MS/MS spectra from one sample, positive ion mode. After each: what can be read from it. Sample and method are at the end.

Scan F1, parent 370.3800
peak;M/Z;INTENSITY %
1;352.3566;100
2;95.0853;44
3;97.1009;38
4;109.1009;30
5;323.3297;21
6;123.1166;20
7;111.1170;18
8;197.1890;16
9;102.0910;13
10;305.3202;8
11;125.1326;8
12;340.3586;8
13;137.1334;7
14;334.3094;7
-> Fragments with one fitting formula: 125.1326 C9H17+, 123.1166 C9H15+, 111.1170 C8H15+, 109.1009 C8H13+, 97.1009 C7H13+, 95.0853 C7H11+. No confident formula. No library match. Retention time: 38.2 min.

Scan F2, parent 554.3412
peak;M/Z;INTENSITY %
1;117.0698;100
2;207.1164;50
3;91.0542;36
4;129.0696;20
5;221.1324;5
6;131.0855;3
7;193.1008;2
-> Candidate ion formulas, none certain: C40H44NO+, score 0.52. The first would be C40H43NO as [M+H]+. If C40H44NO+: fragments: 221.1324 C17H17+, 207.1164 C16H15+, 129.0696 C10H9+, 117.0698 C9H9+, 91.0542 C7H7+. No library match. Retention time: 36.1 min.

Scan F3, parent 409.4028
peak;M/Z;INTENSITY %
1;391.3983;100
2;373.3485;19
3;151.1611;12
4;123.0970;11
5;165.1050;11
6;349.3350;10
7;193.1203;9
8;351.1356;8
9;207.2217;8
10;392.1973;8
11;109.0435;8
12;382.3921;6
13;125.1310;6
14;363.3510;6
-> Ion formula C27H53O2+; adduct and structure open. A better scan would help confirm this. Retention time: 38.6 min.

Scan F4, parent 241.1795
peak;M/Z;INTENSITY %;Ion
1;182.1733;100;
2;111.0440;60;C6H7O2+ loss of C8H18O
3;101.0596;44;C5H9O2+ loss of C9H16O
4;181.1691;35;
5;129.0541;25;C6H9O3+ loss of C8H16
6;100.1117;24;
7;177.1629;21;C13H21+ loss of CH2O2 + H2O
8;109.1009;18;C8H13+ loss of C6H12O3
9;95.0857;17;C7H11+ loss of C7H14O3
10;121.1012;15;C9H13+ loss of C5H12O3
11;223.1674;15;
12;101.1155;14;
13;123.1167;14;C9H15+ loss of C5H10O3
14;107.0859;13;C8H11+ loss of C6H14O3
-> Ion formula C14H25O3+; adduct and structure open. Another ion of the same compound would help confirm this. (p = 0.94). Retention time: 36.4 min.

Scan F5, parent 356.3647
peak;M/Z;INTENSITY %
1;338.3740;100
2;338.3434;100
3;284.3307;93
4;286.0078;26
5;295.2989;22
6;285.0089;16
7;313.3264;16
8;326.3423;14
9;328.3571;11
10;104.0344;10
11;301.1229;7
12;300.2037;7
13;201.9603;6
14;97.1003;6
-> Fragments with one fitting formula: 104.0344 C3H6NO3+, 97.1003 C7H13+. No confident formula. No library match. Retention time: 38.2 min.

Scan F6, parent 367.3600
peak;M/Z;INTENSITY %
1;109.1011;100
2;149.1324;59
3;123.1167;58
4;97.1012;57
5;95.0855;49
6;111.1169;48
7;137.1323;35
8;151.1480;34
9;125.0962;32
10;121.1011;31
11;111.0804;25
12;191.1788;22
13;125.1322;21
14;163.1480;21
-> Fragments with one fitting formula: 163.1480 C12H19+, 151.1480 C11H19+, 149.1324 C11H17+, 137.1323 C10H17+, 125.1322 C9H17+, 125.0962 C8H13O+, 123.1167 C9H15+, 121.1011 C9H13+, 111.1169 C8H15+, 111.0804 C7H11O+, 109.1011 C8H13+, 97.1012 C7H13+, 95.0855 C7H11+. No confident formula. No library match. Retention time: 38.9 min.

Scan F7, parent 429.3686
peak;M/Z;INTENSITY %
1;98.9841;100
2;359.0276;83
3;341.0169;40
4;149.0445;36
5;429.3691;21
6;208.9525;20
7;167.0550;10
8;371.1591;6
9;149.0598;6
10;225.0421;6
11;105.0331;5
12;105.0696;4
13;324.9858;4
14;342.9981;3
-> Reads as siloxane background ion. (p = 0.95). Retention time: 37.6 min.

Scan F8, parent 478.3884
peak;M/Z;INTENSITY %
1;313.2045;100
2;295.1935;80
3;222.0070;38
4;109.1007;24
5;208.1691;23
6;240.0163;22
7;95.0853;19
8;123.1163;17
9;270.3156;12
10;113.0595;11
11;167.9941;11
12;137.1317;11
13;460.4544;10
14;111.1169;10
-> Best ion formula, uncertain: C29H52NO4+. Retention time: 38.4 min.

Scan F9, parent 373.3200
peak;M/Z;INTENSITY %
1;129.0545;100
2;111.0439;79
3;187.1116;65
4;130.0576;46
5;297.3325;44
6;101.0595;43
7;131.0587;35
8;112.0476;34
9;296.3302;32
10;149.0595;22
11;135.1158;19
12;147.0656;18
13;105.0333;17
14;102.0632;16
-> Fragments with one fitting formula: 129.0545 C6H9O3+, 111.0439 C6H7O2+. No confident formula. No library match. Retention time: 36.3 min.

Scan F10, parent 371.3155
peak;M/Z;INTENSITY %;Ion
1;129.0544;100;C6H9O3+
2;111.0439;85;C6H7O2+
3;101.0595;45;C5H9O2+
4;147.0650;26;C6H11O4+
5;95.0855;11;C7H11+
6;353.3592;10;
7;97.1009;8;C7H13+
8;109.1010;6;C8H13+
9;111.1167;4;C8H15+
10;201.7726;4;
11;93.9756;3;
12;179.8296;3;
13;116.8626;3;
-> [M+H]+ of C22H42O4, probably Di(2-ethylhexyl) adipate, CCCCC(CC)COC(=O)CCCCC(=O)OCC(CC)CCCC. (p = 0.85). Retention time: 37.8 min.
Chance of each structure for C22H42O4 [M+H]+: 0.85 Di(2-ethylhexyl) adipate, CCCCC(CC)COC(=O)CCCCC(=O)OCC(CC)CCCC; 0.15 other

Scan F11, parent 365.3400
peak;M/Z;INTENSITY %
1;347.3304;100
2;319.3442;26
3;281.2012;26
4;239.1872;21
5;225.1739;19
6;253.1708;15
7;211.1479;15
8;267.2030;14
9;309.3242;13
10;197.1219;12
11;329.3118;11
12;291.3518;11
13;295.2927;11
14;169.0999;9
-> Ion formula C24H45O2+; adduct and structure open. A better scan would help confirm this. Some main peaks are unassigned, so the spectrum may be mixed. Retention time: 38.6 min.

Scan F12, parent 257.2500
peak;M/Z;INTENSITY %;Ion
1;257.2480;100;C16H33O2+ (precursor)
2;103.0754;21;C5H11O2+ loss of C11H22
3;117.0910;10;C6H13O2+ loss of C10H20
4;187.1691;6;C11H23O2+ loss of C5H10
5;131.1066;5;C7H15O2+ loss of C9H18
6;97.1012;5;C7H13+ loss of C9H20O2
7;173.1535;5;C10H21O2+ loss of C6H12
8;145.1222;4;C8H17O2+ loss of C8H16
9;101.0598;4;C5H9O2+ loss of C11H24
10;201.1849;4;C12H25O2+ loss of C4H8
11;135.1168;4;C10H15+ loss of C6H18O2
12;95.0855;4;C7H11+ loss of C9H22O2
13;159.1380;4;C9H19O2+ loss of C7H14
14;125.0961;4;C8H13O+ loss of C8H20O
-> Best ion formula, uncertain: C16H33O2+. (p = 0.80). Retention time: 36.9 min.
Chance of each structure for C16H32O2 [M+H]+: 0.18 Methyl pentadecanoate, CCCCCCCCCCCCCCC(=O)OC; 0.82 other

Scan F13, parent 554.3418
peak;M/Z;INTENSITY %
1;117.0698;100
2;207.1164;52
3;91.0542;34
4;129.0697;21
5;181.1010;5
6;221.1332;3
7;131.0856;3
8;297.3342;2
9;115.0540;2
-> Fragments with one fitting formula: 129.0697 C10H9+, 117.0698 C9H9+, 91.0542 C7H7+. Possible markers: 91.0542 (benzyl or tropylium). Candidate ion formulas, none certain: C26H53NO9P+, score 0.13; C28H48N3O8+, score 0.08. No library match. Retention time: 37.2 min.

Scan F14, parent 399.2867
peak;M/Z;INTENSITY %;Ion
1;399.2867;100;C24H40NaO3+ (precursor)
2;199.0726;25;C11H12NaO2+
3;353.3599;11;
4;299.1615;5;C17H24NaO3+ loss of C7H16
5;111.0439;5;C6H7O2+
6;143.0100;5;C7H4NaO2+
7;270.3148;4;
8;101.0960;4;C6H13O+
9;129.0542;3;C6H9O3+
10;352.3568;2;
11;99.0800;2;C6H11O+
12;381.3170;2;
13;207.1163;2;
14;129.0698;2;C10H9+
-> Best ion formula, uncertain: C24H40NaO3+. (p = 0.51). Retention time: 38.1 min.

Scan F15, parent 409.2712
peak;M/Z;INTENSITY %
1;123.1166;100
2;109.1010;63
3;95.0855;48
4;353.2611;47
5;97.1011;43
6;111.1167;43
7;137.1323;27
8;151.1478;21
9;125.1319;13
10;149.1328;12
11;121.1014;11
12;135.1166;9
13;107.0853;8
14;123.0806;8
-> Fragments with one fitting formula: 151.1478 C11H19+, 149.1328 C11H17+, 137.1323 C10H17+, 135.1166 C10H15+, 125.1319 C9H17+, 123.1166 C9H15+, 123.0806 C8H11O+, 121.1014 C9H13+, 111.1167 C8H15+, 109.1010 C8H13+, 107.0853 C8H11+, 97.1011 C7H13+, 95.0855 C7H11+. Candidate ion formulas, none certain: C22H37N2O5+, score 0.08. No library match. Retention time: 36.4 min.

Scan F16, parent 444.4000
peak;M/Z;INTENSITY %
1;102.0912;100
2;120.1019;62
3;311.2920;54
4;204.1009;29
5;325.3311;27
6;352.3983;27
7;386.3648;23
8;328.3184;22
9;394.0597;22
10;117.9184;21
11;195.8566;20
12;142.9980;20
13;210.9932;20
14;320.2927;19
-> Fragments with one fitting formula: 142.9980 C5H3O5+, 120.1019 C5H14NO2+. No confident formula. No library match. Retention time: 36.6 min.

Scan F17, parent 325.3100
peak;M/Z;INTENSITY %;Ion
1;325.3087;100;C21H41O2+ (precursor)
2;307.2994;30;C21H39O+ loss of H2O
3;95.0855;10;C7H11+
4;109.1011;8;C8H13+
5;97.1011;7;C7H13+
6;135.1167;7;C10H15+ loss of C11H26O2
7;289.2886;6;C21H37+ loss of 2 H2O
8;149.1323;5;C11H17+ loss of C10H24O2
9;123.1166;5;C9H15+
10;121.1011;4;C9H13+
11;111.1168;4;C8H15+
12;107.0855;3;C8H11+
13;97.0648;3;C6H9O+
14;137.1322;2;C10H17+ loss of C11H24O2
-> C21H41O2+; most likely C21H40O2 as [M+H]+. No structure assigned. Likely class: Fatty Acyls. (p = 0.94). Retention time: 36.7 min.

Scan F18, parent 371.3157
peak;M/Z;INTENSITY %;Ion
1;129.0544;100;C6H9O3+
2;111.0439;93;C6H7O2+
3;354.3639;55;
4;101.0597;36;C5H9O2+
5;112.0472;34;
6;130.0574;32;
7;147.0650;28;C6H11O4+
8;311.2942;19;C20H39O2+ loss of C2H4O2
9;296.3295;18;
10;283.2624;17;C18H35O2+ loss of C4H8O2
11;300.3239;13;
12;102.0638;9;
13;111.1159;7;C8H15+
14;211.8760;7;
-> Tentatively Di(2-ethylhexyl) adipate, CCCCC(CC)COC(=O)CCCCC(=O)OCC(CC)CCCC (C22H42O4, [M+H]+). Likely class: Fatty Acyls. (p = 0.67). Retention time: 37.1 min.
Chance of each structure for C22H42O4 [M+H]+: 0.67 Di(2-ethylhexyl) adipate, CCCCC(CC)COC(=O)CCCCC(=O)OCC(CC)CCCC; 0.08 Dioctyl adipate, CCCCCCCCOC(=O)CCCCC(=O)OCCCCCCCC; 0.25 other

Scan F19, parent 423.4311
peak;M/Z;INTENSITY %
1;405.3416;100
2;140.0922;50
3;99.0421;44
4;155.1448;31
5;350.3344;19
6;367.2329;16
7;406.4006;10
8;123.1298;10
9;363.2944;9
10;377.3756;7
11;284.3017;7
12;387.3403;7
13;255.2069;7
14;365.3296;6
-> Best ion formula, uncertain: C27H55N2O+. A better scan would help confirm this. Some main peaks are unassigned, so the spectrum may be mixed. Retention time: 39.0 min.

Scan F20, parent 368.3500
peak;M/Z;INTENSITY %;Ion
1;340.3566;100;C22H46NO+ loss of CO
2;298.2821;62;
3;350.3367;38;
4;310.2748;27;C19H36NO2+ loss of C4H10
5;282.3005;16;
6;270.2966;11;
7;351.2664;6;
8;341.3401;3;
9;326.3982;3;
10;311.1554;2;
-> Ion formula C23H46NO2+; adduct and structure open. A better scan would help confirm this. (p = 0.96). Retention time: 36.8 min.

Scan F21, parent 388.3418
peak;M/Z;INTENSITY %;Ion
1;268.2995;100;C18H38N+ loss of C4H8O4
2;370.3095;13;
3;133.0858;12;
4;344.2939;5;
5;296.3305;5;C20H42N+ loss of C2H4O4
6;91.0539;3;
7;316.2649;3;
8;177.1111;3;
9;370.3951;3;
10;108.1266;3;
11;366.4293;3;
12;165.8574;2;
13;185.1873;2;
14;162.8396;2;
-> Best ion formula, uncertain: C22H46NO4+. A better scan would help confirm this. (p = 0.84). Retention time: 36.2 min.
Chance of each structure for C22H42O4 [M+NH4]+: 0.08 Di(2-ethylhexyl) adipate, CCCCC(CC)COC(=O)CCCCC(=O)OCC(CC)CCCC; 0.03 Dioctyl adipate, CCCCCCCCOC(=O)CCCCC(=O)OCCCCCCCC; 0.89 other

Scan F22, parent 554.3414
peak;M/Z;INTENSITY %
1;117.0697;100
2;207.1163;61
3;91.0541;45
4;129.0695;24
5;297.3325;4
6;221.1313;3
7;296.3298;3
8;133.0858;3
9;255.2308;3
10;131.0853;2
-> Fragments with one fitting formula: 129.0695 C10H9+, 117.0697 C9H9+, 91.0541 C7H7+. Possible markers: 91.0541 (benzyl or tropylium). Candidate ion formulas, none certain: C26H53NO9P+, score 0.12. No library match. Retention time: 38.8 min.

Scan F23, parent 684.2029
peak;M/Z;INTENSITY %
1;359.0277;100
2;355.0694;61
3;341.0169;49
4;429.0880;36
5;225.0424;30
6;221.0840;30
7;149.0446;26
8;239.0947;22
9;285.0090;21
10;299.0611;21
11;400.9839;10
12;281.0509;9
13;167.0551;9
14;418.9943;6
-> Reads as siloxane background ion. (p = 0.95). Retention time: 39.0 min.

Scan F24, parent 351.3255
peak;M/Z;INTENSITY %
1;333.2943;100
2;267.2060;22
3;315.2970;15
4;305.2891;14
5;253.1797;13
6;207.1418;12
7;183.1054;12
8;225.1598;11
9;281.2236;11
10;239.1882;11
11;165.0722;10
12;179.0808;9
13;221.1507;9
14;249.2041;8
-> Ion formula C23H43O2+; adduct and structure open. A better scan would help confirm this. Some main peaks are unassigned, so the spectrum may be mixed. Retention time: 37.7 min.

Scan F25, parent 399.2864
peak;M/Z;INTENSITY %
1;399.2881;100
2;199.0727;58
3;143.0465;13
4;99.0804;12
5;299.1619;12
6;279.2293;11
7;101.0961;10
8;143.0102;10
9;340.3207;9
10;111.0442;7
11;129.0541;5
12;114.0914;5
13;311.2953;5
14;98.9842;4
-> Fragments with one fitting formula: 114.0914 C6H12NO+, 111.0442 C6H7O2+, 101.0961 C6H13O+, 99.0804 C6H11O+. Candidate ion formulas, none certain: C24H40NaO3+, score 0.33. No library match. Retention time: 36.7 min.

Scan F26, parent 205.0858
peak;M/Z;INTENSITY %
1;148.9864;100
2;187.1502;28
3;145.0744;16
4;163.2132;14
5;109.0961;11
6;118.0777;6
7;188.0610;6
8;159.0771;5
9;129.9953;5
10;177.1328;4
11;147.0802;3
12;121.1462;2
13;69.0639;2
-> Best ion formula, uncertain: C12H13O3+. A better scan would help confirm this. Some main peaks are unassigned, so the spectrum may be mixed. Retention time: 37.0 min.

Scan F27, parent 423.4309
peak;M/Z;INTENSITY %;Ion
1;423.4304;100;C27H55N2O+ (precursor)
2;99.0916;93;C5H11N2+
3;140.1432;73;C9H18N+
4;123.1167;23;C9H15+
5;155.1541;13;C9H19N2+
6;98.0965;8;C6H12N+
7;350.3408;7;C23H44NO+ loss of C4H11N
8;109.1012;5;C8H13+
9;112.0757;5;C6H10NO+
10;183.1488;4;C10H19N2O+
11;169.1334;4;
12;137.1322;4;
13;284.2946;4;
14;95.0856;4;
-> [M+H]+ of C27H54N2O; a weak lead is N-(2,2,6,6-tetramethylpiperidin-4-yl)octadecanamide, CCCCCCCCCCCCCCCCCC(=O)NC1CC(C)(C)NC(C)(C)C1 or something close to it. (p = 0.65). Retention time: 37.8 min.
Chance of each structure for C27H54N2O [M+H]+: 0.65 N-(2,2,6,6-tetramethylpiperidin-4-yl)octadecanamide, CCCCCCCCCCCCCCCCCC(=O)NC1CC(C)(C)NC(C)(C)C1; 0.35 other

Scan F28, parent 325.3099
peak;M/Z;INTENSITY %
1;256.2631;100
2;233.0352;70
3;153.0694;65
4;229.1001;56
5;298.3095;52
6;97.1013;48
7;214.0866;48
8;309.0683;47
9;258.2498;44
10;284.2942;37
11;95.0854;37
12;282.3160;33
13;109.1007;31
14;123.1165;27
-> Best ion formula, uncertain: C21H41O2+. A better scan would help confirm this. Retention time: 37.7 min.

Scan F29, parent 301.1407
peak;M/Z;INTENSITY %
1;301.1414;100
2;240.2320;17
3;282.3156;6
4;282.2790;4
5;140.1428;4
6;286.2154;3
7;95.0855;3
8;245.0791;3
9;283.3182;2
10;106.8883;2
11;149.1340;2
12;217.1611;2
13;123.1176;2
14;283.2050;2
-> Best ion formula, uncertain: C16H22NaO4+. A better scan would help confirm this. Retention time: 37.1 min.

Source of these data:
Source: Homo sapiens
MS platform: LTQ Orbitrap Velos
Preparation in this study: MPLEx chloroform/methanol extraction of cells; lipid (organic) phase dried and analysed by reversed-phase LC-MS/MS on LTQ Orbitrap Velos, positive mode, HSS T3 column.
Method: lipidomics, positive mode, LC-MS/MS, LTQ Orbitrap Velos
Time: 48 h
Treatment: mock infection
Extract: MPLEx chloroform/methanol, lipid phase
Material: primary human airway epithelial cells
Data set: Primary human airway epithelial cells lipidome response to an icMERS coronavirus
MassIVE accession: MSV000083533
